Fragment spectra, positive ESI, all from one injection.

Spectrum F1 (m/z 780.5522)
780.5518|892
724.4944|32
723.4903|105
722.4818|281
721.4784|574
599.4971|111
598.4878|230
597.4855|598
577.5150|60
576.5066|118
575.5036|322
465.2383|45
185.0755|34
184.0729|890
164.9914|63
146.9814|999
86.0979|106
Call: Main product ions: 721.4784 C39H71NaO8P+, 577.5150 C35H70NaO4+, 465.2383 C23H39NaO6P+, 146.9814 C2H5NaO4P+. Tentatively the lipid PC 34:2 (C42H80NO8P, [M+Na]+). Retention 598 s.

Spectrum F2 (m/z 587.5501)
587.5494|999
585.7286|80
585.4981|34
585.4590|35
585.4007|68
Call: Tentative composition C36H72N2NaO2+. Another ion of the same compound would help confirm this. Retention 600 s.

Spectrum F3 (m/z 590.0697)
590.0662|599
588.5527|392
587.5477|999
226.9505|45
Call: Likely inorganic or metal-containing ion. Retention 615 s.

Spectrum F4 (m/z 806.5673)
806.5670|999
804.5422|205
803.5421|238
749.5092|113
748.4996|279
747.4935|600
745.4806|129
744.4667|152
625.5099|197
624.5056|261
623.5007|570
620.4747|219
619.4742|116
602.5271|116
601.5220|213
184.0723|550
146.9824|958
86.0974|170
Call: Main product ions: 749.5092 C43H74O8P+, 747.4935 C43H72O8P+, 86.0974 C5H12N+. Tentative composition C46H81NO8P+. Retention 616 s.

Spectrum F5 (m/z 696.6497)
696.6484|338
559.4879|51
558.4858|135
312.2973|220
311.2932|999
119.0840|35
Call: C43H86NO5+; most likely C43H86NO5 as [M]+. No structure assigned. Retention 619 s.
Chance of each structure: 2-hydroxyethyl-methyl-bis(2-octadecanoyloxyethyl)azanium, CCCCCCCCCCCCCCCCCC(=O)OCC[N+](C)(CCO)CCOC(=O)CCCCCCCCCCCCCCCCC as [M]+ 42% | CCCCCCCCCCCCCCCCCC(=O)OCCN(CCCO)CCOC(=O)CCCCCCCCCCCCCCCCC as [M+H]+ 5% | CCCCCCCCCCCCCCCCCC(=O)OCC[N+](C)(C)CC(O)COC(=O)CCCCCCCCCCCCCCCCC as [M]+ 4% | none of these 49%

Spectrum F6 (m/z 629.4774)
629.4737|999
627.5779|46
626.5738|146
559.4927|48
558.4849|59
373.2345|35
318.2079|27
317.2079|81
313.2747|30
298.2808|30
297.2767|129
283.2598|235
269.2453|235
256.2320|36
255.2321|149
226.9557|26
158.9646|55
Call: Composition C37H66NaO6+; not identified further. A better scan would help confirm this. Retention 621 s.

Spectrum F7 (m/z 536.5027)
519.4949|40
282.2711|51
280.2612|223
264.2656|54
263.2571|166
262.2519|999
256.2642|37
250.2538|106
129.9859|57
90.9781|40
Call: Tentatively the lipid Cer 34:2;O2 (C34H65NO3, [M+H]+). Another ion of the same compound would help confirm this. Retention 622 s.

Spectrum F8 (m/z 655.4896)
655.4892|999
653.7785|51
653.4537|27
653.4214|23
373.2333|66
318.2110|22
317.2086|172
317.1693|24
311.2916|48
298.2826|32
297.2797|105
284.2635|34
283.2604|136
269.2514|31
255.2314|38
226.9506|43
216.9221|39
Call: Tentative composition C39H68NaO6+. A better scan would help confirm this. Retention 623 s.

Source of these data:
Organism: Mus musculus
Acquired on: impact
Preparation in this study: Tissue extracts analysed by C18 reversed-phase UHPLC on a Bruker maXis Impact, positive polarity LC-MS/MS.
Material: uterus
Method: C18 RP-UHPLC positive maXis Impact
